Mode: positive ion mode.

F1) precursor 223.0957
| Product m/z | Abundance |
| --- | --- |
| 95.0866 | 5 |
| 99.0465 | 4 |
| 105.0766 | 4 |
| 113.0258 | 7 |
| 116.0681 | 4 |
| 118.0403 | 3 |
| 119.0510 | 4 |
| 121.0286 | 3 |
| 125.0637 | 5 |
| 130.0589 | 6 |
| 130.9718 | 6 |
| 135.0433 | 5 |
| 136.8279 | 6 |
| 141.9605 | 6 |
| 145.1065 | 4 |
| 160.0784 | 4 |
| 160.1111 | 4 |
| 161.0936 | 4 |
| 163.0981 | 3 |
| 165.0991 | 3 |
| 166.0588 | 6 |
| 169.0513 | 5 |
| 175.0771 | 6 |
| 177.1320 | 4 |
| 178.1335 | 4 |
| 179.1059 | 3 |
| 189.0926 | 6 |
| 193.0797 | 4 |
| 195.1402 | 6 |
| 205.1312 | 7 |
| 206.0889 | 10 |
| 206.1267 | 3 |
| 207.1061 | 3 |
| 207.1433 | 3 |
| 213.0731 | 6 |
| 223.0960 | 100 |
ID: Losses from the precursor: CO2 to 179.1059. Fragments with one fitting formula: 160.1111 C11H14N+. Retention time: 113 s.

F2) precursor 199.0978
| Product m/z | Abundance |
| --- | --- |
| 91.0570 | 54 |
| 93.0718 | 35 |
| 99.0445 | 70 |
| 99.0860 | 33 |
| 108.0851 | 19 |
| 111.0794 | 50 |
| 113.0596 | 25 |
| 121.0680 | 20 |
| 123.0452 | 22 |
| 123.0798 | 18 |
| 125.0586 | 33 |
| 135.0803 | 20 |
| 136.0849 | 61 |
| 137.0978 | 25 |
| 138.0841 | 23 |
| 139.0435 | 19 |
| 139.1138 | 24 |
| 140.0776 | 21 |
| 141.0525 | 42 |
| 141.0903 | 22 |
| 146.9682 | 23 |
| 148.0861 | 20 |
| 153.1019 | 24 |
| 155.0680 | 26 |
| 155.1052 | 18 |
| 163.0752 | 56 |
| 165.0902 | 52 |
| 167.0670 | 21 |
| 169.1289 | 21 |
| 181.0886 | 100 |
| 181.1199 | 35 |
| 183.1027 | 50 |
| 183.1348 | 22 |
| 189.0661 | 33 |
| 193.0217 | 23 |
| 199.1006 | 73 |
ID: Losses from the precursor: 2 H2O to 163.0752, CH2O2 + H2O to 135.0803. Fragments with one fitting formula: 135.0803 C9H11O+, 113.0596 C6H9O2+, 99.0445 C5H7O2+. Retention time: 115 s.

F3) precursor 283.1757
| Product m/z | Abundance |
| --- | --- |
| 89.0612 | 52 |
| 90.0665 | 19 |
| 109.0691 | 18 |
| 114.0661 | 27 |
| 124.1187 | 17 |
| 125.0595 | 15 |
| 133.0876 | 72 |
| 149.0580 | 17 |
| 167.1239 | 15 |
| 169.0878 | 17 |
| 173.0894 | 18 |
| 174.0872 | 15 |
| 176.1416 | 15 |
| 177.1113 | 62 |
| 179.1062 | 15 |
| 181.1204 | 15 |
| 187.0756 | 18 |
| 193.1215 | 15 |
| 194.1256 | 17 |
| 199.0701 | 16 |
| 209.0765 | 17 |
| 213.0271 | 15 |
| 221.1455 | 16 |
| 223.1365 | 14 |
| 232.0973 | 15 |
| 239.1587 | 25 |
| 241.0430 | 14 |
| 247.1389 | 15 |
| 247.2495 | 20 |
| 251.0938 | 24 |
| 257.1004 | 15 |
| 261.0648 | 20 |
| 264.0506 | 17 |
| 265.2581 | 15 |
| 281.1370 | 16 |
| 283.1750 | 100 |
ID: Ion formula probably C12H27O7+. A better scan would help confirm this. Much of the strong signal is not assigned to this ion. Retention time: 121 s.

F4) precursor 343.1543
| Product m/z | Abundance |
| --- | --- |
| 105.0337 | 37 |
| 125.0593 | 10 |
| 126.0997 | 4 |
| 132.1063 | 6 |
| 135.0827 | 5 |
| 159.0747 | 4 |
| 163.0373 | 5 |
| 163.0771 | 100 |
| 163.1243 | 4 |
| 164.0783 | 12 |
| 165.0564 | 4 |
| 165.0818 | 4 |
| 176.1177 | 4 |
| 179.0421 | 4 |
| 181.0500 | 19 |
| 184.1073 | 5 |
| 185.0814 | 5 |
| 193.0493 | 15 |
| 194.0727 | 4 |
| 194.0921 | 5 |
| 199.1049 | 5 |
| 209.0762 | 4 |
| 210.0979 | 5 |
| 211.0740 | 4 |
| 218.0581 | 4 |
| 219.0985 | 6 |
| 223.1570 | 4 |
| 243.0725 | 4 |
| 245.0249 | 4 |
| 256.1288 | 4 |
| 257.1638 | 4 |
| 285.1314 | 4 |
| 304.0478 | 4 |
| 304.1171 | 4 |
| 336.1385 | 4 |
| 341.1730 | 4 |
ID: The ion is C20H23O5+. Much of the strong signal is not assigned to this ion. Retention time: 122 s.

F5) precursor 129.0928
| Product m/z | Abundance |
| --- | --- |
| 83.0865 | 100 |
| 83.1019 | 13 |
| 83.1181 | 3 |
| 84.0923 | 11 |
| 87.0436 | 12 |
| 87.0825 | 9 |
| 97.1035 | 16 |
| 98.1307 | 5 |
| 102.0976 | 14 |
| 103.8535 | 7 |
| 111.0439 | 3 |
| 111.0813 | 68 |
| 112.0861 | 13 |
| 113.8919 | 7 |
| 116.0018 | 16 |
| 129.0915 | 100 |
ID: Losses from the precursor: H2O to 111.0813, CH2O2 to 83.0865. Retention time: 122 s.

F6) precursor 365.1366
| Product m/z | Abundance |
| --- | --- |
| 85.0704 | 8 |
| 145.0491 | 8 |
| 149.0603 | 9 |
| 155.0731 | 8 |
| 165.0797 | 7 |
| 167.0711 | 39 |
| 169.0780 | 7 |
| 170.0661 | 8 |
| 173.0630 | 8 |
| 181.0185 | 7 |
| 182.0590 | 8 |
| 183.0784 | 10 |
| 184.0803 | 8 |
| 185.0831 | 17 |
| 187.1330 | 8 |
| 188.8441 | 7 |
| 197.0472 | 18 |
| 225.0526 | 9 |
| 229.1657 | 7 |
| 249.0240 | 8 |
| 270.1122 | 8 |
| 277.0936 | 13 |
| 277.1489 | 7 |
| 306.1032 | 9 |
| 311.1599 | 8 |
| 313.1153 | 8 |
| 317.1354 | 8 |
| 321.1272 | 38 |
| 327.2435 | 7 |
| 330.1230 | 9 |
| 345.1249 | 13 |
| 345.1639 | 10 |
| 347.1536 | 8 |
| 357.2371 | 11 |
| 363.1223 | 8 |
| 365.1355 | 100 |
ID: Ion formula probably C20H22NaO5+. This ion alone may not settle the call. Retention time: 122 s.

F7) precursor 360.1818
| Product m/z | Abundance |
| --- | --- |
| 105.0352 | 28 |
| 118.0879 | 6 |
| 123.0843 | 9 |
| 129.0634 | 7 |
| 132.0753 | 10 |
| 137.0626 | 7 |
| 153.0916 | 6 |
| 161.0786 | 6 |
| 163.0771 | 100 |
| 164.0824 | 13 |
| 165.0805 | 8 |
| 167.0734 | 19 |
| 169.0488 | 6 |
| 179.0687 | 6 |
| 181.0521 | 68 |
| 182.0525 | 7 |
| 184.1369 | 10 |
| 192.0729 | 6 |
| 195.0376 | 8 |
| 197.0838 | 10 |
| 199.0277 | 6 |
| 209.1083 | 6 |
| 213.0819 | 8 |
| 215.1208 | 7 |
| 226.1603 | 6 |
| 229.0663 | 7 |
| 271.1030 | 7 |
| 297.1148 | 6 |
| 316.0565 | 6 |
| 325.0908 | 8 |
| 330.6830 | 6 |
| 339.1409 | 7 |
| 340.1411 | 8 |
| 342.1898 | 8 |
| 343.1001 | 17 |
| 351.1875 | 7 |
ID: Ion formula probably C20H26NO5+. Much of the strong signal is not assigned to this ion. Retention time: 123 s.

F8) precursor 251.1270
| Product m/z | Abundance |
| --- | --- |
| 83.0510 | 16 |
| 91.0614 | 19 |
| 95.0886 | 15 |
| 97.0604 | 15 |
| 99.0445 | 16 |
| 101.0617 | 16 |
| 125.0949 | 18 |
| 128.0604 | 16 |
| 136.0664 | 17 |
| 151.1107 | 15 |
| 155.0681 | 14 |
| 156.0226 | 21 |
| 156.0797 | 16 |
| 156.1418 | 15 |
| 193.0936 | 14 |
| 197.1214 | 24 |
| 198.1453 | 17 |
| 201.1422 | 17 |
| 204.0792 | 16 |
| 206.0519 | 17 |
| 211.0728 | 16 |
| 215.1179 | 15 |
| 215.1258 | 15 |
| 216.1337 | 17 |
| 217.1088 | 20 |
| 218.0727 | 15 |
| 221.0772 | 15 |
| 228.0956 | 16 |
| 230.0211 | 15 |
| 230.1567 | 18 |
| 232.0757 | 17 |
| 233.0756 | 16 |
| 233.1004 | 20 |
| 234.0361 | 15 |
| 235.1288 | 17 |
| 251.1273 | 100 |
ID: Ion formula probably C14H19O4+. Possibly formed in the source. Much of the strong signal is not assigned to this ion. Retention time: 123 s.

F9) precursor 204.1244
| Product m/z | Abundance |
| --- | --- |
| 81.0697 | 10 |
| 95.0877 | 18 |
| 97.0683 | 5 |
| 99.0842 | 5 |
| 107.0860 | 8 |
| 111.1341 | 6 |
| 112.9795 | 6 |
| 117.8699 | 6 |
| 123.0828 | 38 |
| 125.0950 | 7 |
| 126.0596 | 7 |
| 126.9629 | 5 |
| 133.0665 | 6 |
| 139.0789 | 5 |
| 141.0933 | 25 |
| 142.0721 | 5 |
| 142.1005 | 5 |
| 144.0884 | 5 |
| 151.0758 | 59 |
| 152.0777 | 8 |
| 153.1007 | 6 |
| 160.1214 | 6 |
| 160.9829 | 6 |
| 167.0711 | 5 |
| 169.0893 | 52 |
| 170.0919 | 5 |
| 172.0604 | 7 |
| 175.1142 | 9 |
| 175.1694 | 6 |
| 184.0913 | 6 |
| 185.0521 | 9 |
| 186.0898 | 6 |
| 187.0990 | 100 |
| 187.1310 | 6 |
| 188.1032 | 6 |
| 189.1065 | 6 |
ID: Ion formula probably C9H18NO4+. A better scan would help confirm this. Retention time: 124 s.

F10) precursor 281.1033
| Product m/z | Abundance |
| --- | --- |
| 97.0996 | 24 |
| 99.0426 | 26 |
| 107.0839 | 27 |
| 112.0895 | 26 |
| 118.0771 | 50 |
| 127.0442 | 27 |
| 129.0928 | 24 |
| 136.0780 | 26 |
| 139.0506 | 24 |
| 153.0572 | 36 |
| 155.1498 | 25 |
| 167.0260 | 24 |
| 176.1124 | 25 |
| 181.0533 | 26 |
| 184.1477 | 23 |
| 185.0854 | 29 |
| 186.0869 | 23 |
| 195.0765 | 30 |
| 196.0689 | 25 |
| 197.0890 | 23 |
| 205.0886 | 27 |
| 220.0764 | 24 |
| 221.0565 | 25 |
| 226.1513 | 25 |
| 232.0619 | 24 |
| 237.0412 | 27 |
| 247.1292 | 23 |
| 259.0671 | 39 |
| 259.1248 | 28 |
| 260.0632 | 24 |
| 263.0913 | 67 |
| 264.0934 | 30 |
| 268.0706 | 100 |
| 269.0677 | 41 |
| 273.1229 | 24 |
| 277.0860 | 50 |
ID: Losses from the precursor: H2O to 263.0913. Retention time: 126 s.

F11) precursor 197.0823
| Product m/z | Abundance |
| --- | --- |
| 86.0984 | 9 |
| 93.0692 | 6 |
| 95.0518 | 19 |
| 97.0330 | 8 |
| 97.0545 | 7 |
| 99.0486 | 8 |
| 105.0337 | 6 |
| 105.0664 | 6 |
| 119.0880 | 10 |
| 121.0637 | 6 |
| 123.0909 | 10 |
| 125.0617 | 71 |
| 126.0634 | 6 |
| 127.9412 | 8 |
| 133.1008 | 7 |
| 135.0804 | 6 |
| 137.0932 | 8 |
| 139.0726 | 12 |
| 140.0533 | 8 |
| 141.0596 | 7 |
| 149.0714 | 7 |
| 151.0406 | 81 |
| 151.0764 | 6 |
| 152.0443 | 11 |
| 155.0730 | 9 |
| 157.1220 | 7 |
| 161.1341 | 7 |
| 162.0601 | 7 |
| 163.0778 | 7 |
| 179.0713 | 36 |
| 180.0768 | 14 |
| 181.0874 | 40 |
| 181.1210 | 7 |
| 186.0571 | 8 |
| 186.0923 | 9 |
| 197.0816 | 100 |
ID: Losses from the precursor: H2O to 179.0713, C2H6O to 151.0406. Fragments with one fitting formula: 135.0804 C9H11O+, 133.1008 C10H13+, 123.0909 C7H11N2+, 93.0692 C7H9+. Retention time: 127 s.

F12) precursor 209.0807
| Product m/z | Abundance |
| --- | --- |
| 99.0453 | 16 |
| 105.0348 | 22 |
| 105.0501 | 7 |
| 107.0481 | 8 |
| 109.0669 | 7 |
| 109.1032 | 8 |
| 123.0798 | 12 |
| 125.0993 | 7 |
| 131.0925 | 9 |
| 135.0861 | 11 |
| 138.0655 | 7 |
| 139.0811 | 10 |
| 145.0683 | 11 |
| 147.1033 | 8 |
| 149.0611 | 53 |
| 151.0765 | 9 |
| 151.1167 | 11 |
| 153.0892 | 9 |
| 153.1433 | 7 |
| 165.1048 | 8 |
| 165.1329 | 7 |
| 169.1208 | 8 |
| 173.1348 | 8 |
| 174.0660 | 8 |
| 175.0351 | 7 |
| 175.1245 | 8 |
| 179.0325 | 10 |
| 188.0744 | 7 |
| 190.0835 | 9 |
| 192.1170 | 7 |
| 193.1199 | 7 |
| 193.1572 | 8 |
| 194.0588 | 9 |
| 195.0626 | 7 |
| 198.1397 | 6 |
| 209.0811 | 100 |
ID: Ion formula probably C11H13O4+. Retention time: 127 s.

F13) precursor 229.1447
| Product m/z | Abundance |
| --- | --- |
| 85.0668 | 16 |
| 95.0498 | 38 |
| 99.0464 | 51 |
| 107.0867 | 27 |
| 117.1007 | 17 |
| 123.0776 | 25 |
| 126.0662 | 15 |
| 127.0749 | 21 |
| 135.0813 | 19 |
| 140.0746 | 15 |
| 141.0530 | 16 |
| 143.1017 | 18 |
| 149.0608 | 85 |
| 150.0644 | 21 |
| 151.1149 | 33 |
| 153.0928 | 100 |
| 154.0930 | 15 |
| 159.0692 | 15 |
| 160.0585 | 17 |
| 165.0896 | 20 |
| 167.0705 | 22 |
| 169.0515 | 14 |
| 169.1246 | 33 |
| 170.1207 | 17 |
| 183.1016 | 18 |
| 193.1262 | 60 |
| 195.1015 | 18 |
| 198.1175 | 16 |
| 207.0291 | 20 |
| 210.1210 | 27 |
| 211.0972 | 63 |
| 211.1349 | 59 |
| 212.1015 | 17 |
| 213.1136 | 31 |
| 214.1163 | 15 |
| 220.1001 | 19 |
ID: The ion is C12H21O4+. A better scan would help confirm this. Much of the strong signal is not assigned to this ion. Retention time: 132 s.

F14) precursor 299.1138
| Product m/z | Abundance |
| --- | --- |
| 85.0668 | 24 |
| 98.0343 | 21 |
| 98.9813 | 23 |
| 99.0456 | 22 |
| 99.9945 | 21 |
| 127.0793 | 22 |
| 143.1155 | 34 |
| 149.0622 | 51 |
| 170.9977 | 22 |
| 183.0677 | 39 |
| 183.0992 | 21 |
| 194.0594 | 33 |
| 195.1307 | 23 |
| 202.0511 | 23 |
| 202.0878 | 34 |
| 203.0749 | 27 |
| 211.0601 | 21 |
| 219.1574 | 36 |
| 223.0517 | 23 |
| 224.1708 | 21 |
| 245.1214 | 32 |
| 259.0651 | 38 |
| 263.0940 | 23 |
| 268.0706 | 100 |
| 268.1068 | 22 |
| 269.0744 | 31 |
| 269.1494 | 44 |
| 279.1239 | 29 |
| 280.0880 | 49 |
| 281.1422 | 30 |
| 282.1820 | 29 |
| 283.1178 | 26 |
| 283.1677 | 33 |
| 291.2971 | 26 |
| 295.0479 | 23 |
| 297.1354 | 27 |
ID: Ion formula probably C14H19O7+. This spectrum alone may not be enough to confirm it. Much of the strong signal is not assigned to this ion. Retention time: 135 s.

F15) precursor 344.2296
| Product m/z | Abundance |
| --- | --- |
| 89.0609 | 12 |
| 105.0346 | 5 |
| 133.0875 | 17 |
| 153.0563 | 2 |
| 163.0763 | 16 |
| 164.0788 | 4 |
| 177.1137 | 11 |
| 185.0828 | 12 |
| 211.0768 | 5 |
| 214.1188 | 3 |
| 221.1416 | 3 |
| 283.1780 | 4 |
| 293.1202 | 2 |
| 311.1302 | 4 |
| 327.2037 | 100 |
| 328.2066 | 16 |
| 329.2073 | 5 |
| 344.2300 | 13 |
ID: Ion formula probably C14H34NO8+. A better scan would help confirm this. Retention time: 135 s.

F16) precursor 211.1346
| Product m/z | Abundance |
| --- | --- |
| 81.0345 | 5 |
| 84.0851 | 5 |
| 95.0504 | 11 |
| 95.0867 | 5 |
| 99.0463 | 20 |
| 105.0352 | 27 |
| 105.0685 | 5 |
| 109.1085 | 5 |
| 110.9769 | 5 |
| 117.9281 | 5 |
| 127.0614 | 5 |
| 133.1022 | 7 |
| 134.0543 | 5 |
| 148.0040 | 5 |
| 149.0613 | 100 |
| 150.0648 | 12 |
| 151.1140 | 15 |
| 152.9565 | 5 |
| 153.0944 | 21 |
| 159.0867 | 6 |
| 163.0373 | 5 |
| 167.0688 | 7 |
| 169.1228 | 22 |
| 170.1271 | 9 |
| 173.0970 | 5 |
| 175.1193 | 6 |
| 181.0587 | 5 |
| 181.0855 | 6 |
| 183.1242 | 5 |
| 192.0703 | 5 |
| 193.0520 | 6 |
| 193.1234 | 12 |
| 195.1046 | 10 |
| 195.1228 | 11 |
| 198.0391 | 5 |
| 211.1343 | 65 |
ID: Losses from the precursor: H2O to 193.1234, C2H2O to 169.1228. Retention time: 136 s.

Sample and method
Species: Homo sapiens
Instrument: maXis
Preparation in this study: Swab samples analyzed by LC-MS on a C18 column in positive mode, maXis instrument.
Material: skin swab, head
Method: C18 column, positive mode, maXis
Title: Surferbiome London
Tags: surferbiome, american gut
Repository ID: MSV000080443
